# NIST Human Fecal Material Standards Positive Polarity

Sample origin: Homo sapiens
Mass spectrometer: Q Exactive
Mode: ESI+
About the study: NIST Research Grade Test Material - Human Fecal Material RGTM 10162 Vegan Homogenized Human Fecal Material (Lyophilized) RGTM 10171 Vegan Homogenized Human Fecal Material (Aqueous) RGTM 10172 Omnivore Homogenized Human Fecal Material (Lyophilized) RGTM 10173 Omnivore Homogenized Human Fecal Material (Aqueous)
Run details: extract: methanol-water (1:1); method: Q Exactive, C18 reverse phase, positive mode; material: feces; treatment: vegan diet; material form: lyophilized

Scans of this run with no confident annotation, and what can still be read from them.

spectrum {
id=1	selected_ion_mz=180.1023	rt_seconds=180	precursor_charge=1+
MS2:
180.1023 100 (precursor) / 164.0707 5 (C9H10NO2+ loss of CH4) / 162.0916 5 (C10H12NO+ loss of H2O) / 139.9637 8 / 138.0918 13 (C8H12NO+ loss of C2H2O) /
136.0761 5 (C8H10NO+ loss of C2H4O) / 121.1014 6 (C9H13+ loss of CHNO2) / 121.0889 7 (C8H11N+•) / 120.0811 10 (C8H10N+ loss of C2H4O2) / 112.9669 4 /
112.0760 9 (C6H10NO+ loss of C4H4O) / 111.9686 21 / 89.0598 5 / 81.0337 5 (C5H5O+ loss of C5H9NO)
}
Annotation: Ion formula C10H14NO2+; adduct and structure open. Possibly formed in the source. Confidence 1.00.

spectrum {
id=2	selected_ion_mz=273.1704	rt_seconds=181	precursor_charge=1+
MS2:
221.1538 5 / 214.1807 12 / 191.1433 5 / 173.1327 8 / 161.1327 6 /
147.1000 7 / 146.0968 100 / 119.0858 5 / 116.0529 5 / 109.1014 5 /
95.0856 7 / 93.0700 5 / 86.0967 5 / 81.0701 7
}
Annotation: Small ions: 146.0968 C10H12N+, 109.1014 C8H13+, 95.0856 C7H11+, 81.0701 C6H9+.

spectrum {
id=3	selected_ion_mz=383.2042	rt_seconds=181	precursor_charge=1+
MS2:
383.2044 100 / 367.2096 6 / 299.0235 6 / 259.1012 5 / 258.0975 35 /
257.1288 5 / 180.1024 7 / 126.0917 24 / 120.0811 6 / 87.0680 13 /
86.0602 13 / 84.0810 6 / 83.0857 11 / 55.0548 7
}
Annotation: Small ions: 126.0917 C7H12NO+, 120.0811 C8H10N+, 86.0602 C4H8NO+, 84.0810 C5H10N+, 83.0857 C6H11+, 55.0548 C4H7+.

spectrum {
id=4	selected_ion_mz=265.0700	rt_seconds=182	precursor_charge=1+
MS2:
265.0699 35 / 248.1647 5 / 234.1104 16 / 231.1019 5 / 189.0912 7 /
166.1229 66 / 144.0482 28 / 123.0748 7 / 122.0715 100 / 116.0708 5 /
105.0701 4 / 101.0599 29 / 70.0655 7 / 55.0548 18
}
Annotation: Ion formula C12H10N4NaO2+; adduct and structure open. Another ion of the same compound would help confirm this.

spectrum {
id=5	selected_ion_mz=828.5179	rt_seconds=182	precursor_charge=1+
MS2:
180.1022 3 / 177.1125 13 (C8H17O4+) / 175.0970 2 / 134.0898 2 / 133.0863 50 (C6H13O3+) /
131.0706 5 (C6H11O3+) / 117.0914 2 / 90.0631 5 / 89.0598 100 (C4H9O2+) / 87.0442 23 (C4H7O2+) /
86.0966 2 / 73.0652 2 / 70.0655 3
}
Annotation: Likely OCCOCCOCCOCCOCCOCCOCCOCCOCCOCCOCCOCCOCCOCCOCCOCCOCCOCCO (C36H74O19, [M+NH4]+). Class: Organooxygen compounds. Confidence 0.70.
Possible structures for C36H74O19 [M+NH4]+ (probability): OCCOCCOCCOCCOCCOCCOCCOCCOCCOCCOCCOCCOCCOCCOCCOCCOCCOCCO (0.70); something else (0.30)

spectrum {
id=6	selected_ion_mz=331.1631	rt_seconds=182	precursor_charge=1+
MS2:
331.1632 100 (precursor) / 313.1200 2 / 261.1487 2 (C16H21O3+ loss of H3N2NaO) / 208.0972 1 (C11H14NO3+) / 206.0792 3 (C9H13NNaO3+) /
188.0712 6 (C11H10NO2+) / 162.0550 3 (C9H8NO2+) / 157.1335 2 (C8H17N2O+) / 146.1179 2 (C7H16NO2+) / 146.0605 4 (C9H8NO+) /
142.9483 1 / 121.1015 2 (C9H13+) / 93.0700 1 (C7H9+) / 86.0966 5 (C5H12N+)
}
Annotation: Ion formula probably C16H24N2NaO4+. This scan alone may not settle the call. Confidence 0.75.

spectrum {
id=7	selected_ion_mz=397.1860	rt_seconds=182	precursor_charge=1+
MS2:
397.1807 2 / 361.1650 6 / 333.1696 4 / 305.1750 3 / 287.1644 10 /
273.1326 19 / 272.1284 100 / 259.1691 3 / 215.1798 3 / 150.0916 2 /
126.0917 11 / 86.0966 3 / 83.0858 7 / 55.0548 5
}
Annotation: Ion formula C20H29O8+; adduct and structure open. This scan alone may not settle the call. Some main peaks are unassigned, so the spectrum may be mixed.

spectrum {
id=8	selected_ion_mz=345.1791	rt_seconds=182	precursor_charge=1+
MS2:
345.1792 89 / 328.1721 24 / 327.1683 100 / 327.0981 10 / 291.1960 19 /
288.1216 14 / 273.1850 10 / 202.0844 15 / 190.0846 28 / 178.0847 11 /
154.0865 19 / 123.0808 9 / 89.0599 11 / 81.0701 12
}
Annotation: Formula candidates: C17H26N2NaO4+ (score 0.15, explains 76%). Neutral losses: H2O to 327.1683. Small ions: 154.0865 C8H12NO2+, 123.0808 C8H11O+, 89.0599 C4H9O2+, 81.0701 C6H9+.

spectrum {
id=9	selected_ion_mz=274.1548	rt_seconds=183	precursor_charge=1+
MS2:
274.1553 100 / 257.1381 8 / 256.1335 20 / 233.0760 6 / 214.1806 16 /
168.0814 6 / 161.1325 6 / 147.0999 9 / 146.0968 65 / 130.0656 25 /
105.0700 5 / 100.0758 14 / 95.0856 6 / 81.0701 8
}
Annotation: Small ions: 168.0814 C12H10N+, 161.1325 C12H17+, 146.0968 C10H12N+, 130.0656 C9H8N+, 105.0700 C8H9+, 100.0758 C5H10NO+, 95.0856 C7H11+, 81.0701 C6H9+.

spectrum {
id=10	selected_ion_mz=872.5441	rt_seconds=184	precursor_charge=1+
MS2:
180.1026 6 (C10H14NO2+) / 177.1125 10 (C8H17O4+) / 175.0967 3 / 136.0761 3 / 133.0863 46 (C6H13O3+) /
131.0708 5 (C6H11O3+) / 120.0811 3 / 117.0915 5 (C6H13O2+) / 90.0633 3 / 89.0598 100 (C4H9O2+) /
87.0442 18 (C4H7O2+) / 86.0968 5 / 84.0810 4 / 70.0656 4
}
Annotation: Likely OCCOCCOCCOCCOCCOCCOCCOCCOCCOCCOCCOCCOCCOCCOCCOCCOCCOCCOCCO (C38H78O20, [M+NH4]+). Class: Organooxygen compounds. Confidence 0.72.
Possible structures for C38H78O20 [M+NH4]+ (probability): OCCOCCOCCOCCOCCOCCOCCOCCOCCOCCOCCOCCOCCOCCOCCOCCOCCOCCOCCO (0.72); something else (0.28)

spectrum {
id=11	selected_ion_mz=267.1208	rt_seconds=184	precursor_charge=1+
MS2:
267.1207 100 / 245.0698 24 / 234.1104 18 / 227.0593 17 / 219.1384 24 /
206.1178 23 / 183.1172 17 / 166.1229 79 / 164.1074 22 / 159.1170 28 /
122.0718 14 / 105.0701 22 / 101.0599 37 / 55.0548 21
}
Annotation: Ion formula C12H20NaO5+; adduct and structure open. Another ion of the same compound would help confirm this.

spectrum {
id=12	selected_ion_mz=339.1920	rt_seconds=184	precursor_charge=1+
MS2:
289.1550 4 (C16H21N2O3+ loss of CH6O2) / 183.0850 9 / 182.0817 76 (C9H12NO3+) / 165.0742 12 / 164.0708 100 (C9H10NO2+) /
152.0709 3 / 136.0762 10 (C8H10NO+) / 126.0917 5 (C7H12NO+) / 83.0857 2
}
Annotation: Ion formula probably C17H27N2O5+. Another ion of the same compound would help confirm this. Confidence 0.64.

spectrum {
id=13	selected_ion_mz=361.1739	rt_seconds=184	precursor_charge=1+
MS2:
361.1739 100 (precursor) / 345.2175 4 / 291.1956 7 / 273.1237 4 (C15H17N2O3+ loss of C2H9NaO2) / 220.1335 18 (C13H18NO2+) /
205.0668 7 / 204.0636 63 (C9H11NNaO3+) / 195.1386 4 (C12H19O2+) / 148.0736 5 (C7H11NNaO+) / 137.0965 8 (C9H13O+) /
126.0916 4 (C7H12NO+) / 109.1014 4 (C8H13+) / 81.0702 6 (C6H9+) / 70.0655 7 (C4H8N+)
}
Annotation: Ion formula probably C17H26N2NaO5+. Another ion of the same compound would help confirm this. Confidence 0.78.

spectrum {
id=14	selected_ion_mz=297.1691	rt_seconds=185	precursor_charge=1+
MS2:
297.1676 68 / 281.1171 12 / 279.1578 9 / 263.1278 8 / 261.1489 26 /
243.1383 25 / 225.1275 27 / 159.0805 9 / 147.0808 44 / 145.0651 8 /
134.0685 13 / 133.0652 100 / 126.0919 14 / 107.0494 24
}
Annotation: Neutral losses: 2 H2O to 261.1489, 3 H2O to 243.1383. Small ions: 126.0919 C7H12NO+, 107.0494 C7H7O+.

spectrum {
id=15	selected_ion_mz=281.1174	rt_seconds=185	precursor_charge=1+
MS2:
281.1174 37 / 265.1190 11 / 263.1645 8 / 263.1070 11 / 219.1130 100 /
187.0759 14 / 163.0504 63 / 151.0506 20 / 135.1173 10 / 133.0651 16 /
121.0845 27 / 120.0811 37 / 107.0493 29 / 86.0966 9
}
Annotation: Neutral losses: H2O to 263.1070. Small ions: 120.0811 C8H10N+, 107.0493 C7H7O+, 86.0966 C5H12N+.

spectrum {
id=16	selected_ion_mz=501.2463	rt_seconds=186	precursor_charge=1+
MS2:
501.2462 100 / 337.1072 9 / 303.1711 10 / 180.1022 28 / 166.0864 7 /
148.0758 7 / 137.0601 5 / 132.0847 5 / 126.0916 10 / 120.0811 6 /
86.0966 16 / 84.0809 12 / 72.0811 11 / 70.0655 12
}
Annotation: Small ions: 137.0601 C8H9O2+, 126.0916 C7H12NO+, 120.0811 C8H10N+, 86.0966 C5H12N+, 84.0809 C5H10N+, 72.0811 C4H10N+, 70.0655 C4H8N+.

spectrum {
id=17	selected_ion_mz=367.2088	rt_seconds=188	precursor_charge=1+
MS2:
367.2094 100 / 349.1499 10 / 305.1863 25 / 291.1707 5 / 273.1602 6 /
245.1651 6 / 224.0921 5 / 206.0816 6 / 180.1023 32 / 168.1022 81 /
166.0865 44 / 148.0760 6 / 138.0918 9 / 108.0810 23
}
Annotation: Ion formula probably C18H32NaO6+. Another ion of the same compound would help confirm this. Some main peaks are unassigned, so the spectrum may be mixed.

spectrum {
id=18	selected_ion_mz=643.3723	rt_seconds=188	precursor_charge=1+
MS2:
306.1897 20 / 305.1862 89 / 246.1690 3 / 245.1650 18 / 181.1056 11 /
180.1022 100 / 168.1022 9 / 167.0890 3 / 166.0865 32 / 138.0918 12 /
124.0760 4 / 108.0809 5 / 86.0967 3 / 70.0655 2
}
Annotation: Small ions: 168.1022 C9H14NO2+, 166.0865 C9H12NO2+, 138.0918 C8H12NO+.

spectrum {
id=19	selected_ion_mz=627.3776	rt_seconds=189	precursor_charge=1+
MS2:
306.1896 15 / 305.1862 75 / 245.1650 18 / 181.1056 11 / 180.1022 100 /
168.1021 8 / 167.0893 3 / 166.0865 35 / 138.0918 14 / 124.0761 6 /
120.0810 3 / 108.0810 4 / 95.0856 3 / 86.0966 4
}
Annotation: Small ions: 166.0865 C9H12NO2+, 138.0918 C8H12NO+, 124.0761 C7H10NO+.

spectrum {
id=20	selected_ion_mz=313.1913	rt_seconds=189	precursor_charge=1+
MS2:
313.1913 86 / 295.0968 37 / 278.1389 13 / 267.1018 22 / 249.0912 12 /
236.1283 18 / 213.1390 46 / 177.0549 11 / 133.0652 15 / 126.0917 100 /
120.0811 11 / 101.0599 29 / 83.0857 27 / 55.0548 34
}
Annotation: Small ions: 126.0917 C7H12NO+, 120.0811 C8H10N+, 101.0599 C5H9O2+, 83.0857 C6H11+, 55.0548 C4H7+.

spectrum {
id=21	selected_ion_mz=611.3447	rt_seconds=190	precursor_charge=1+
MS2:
611.3448 10 (precursor) / 486.2606 12 (C26H36N3O6+) / 471.2688 9 / 470.2653 25 (C26H36N3O5+) / 346.1845 21 /
345.1812 100 (C19H25N2O4+) / 180.1023 26 (C10H14NO2+) / 178.0867 5 (C10H12NO2+) / 166.0866 29 (C9H12NO2+) / 142.0867 12 (C7H12NO2+) /
126.0917 8 (C7H12NO+) / 124.0761 20 (C7H10NO+) / 86.0966 5 (C5H12N+) / 83.0857 6 (C6H11+)
}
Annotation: Ion C33H47N4O7+, likely [M+H]+ of C33H46N4O7; structure open. Confidence 0.79.

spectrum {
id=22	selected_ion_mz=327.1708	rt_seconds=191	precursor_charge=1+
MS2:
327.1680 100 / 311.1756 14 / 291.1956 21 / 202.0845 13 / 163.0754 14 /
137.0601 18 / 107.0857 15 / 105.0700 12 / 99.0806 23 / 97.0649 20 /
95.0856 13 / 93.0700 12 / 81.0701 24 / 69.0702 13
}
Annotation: Neutral losses: HCl to 291.1956. Small ions: 137.0601 C8H9O2+, 107.0857 C8H11+, 105.0700 C8H9+, 99.0806 C6H11O+, 97.0649 C6H9O+, 95.0856 C7H11+, 93.0700 C7H9+, 81.0701 C6H9+, 69.0702 C5H9+.

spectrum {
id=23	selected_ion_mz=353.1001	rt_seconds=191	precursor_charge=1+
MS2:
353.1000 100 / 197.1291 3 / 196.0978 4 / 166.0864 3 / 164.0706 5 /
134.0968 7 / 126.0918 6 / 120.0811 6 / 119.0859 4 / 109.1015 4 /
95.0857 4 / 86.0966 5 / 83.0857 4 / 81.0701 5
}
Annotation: Formula candidates: C16H21N2O3S2+ (score 0.11, explains 100%). Small ions: 134.0968 C9H12N+, 126.0918 C7H12NO+, 120.0811 C8H10N+, 119.0859 C9H11+, 109.1015 C8H13+, 95.0857 C7H11+, 86.0966 C5H12N+, 83.0857 C6H11+, 81.0701 C6H9+.

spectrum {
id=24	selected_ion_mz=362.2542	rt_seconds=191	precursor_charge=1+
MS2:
309.2064 52 (C18H29O4+ loss of 2 H2O + NH3) / 291.1958 100 (C18H27O3+ loss of H9NO3) / 273.1851 41 (C18H25O2+ loss of H11NO4) / 234.1104 36 / 173.1177 23 (C9H17O3+) /
155.1070 29 (C9H15O2+) / 137.0965 38 (C9H13O+) / 121.1015 25 (C9H13+) / 109.1014 22 (C8H13+) / 109.0650 28 (C7H9O+) /
107.0857 25 (C8H11+) / 97.0650 56 (C6H9O+) / 81.0701 52 (C6H9+) / 67.0546 24 (C5H7+)
}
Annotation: Tentatively delta14-9-PhytoF, CCC(O)C=CC(O)C1CC(O)C(CCCCCCCC(=O)O)O1 or a related isomer (C18H32O6, [M+NH4]+). Confidence 0.58.
Possible structures for C18H32O6 [M+NH4]+ (probability): delta14-10-PhytoF, CCC(O)C=CC1OC(C(O)CCCCCCCC(=O)O)CC1O (0.13); delta14-9-PhytoF, CCC(O)C=CC(O)C1CC(O)C(CCCCCCCC(=O)O)O1 (0.09); delta10-13-PhytoF, CCC1OC(C(O)C=CC(O)CCCCCCCC(=O)O)CC1O (0.04); FA 18:2+4O, CCC(O)C1CC(O)C(C=CC(O)CCCCCCCC(=O)O)O1 (0.04); something else (0.70)

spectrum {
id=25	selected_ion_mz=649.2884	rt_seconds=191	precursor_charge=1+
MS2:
345.1787 42 (C16H27NO7+•) / 337.1191 18 (C19H17N2O4+) / 327.1349 17 (C18H19N2O4+) / 325.1189 20 (C18H17N2O4+) / 315.1341 19 (C17H19N2O4+) /
307.1662 17 (C16H23N2O4+) / 299.1395 37 (C17H19N2O3+) / 297.1232 24 (C17H17N2O3+) / 180.1022 60 (C10H14NO2+) / 166.0865 100 (C9H12NO2+) /
138.0919 22 (C8H12NO+) / 136.0763 20 (C8H10NO+) / 124.0761 19 (C7H10NO+) / 86.0965 23 (C5H12N+)
}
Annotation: Ion C34H41N4O9+, likely [M+H]+ of C34H40N4O9; structure open. Confidence 0.80.
Possible structures for C34H40N4O9 [M+H]+ (probability): CC1=C(CCO)C(=O)NC1Cc1[nH]c(C2c3[nH]c(Cc4[nH]c(C=O)c(C)c4CCO)c(C)c3C(=O)C2C(=O)O)c(CCC(=O)O)c1C (in silico) (0.15); CCc1c(Cc2[nH]c3c(c2C)C(=O)C(C(=O)O)C3c2[nH]c(CC3NC(=O)C(C(O)CO)=C3C)c(C)c2CCC(=O)O)[nH]c(C=O)c1C (in silico) (0.03); something else (0.82)

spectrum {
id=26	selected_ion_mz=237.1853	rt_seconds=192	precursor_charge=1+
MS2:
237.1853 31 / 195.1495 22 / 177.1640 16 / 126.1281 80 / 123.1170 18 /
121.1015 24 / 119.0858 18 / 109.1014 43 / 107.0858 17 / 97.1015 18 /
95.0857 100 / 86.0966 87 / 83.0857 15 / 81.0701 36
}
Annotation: Neutral losses: C2H4O2 to 177.1640. Small ions: 123.1170 C9H15+, 121.1015 C9H13+, 119.0858 C9H11+, 109.1014 C8H13+, 107.0858 C8H11+, 97.1015 C7H13+, 95.0857 C7H11+, 86.0966 C5H12N+, 83.0857 C6H11+, 81.0701 C6H9+.

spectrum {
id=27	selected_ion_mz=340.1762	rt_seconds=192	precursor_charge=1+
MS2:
340.1758 19 (precursor) / 322.2017 2 / 217.0712 15 (C9H13O6+) / 213.1373 3 / 212.1285 7 (C11H18NO3+) /
182.0817 6 (C9H12NO3+) / 164.0707 8 (C9H10NO2+) / 127.0949 7 / 126.0917 100 (C7H12NO+) / 83.0857 31 (C6H11+) /
55.0548 22 (C4H7+)
}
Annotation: Ion formula probably C17H26NO6+. This scan alone may not settle the call. Confidence 0.81.

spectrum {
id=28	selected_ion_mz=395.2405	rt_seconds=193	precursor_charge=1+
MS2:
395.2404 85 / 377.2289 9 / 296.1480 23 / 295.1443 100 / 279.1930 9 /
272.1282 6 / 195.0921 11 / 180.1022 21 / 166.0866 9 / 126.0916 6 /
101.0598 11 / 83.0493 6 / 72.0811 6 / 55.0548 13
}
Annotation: Small ions: 166.0866 C9H12NO2+, 126.0916 C7H12NO+, 101.0598 C5H9O2+, 83.0493 C5H7O+, 72.0811 C4H10N+, 55.0548 C4H7+.

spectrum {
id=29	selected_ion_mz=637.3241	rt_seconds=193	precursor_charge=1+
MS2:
469.2570 3 / 345.1768 21 / 344.1730 100 (C19H24N2O4+•) / 343.1656 33 (C19H23N2O4+) / 329.1500 2 /
285.1599 3 / 271.1442 6 (C16H19N2O2+) / 180.1024 2
}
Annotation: Ion C34H45N4O8+, likely [2M+H]+ of C17H22N2O4; structure open. Another ion of the same compound would help confirm this. Confidence 0.83.
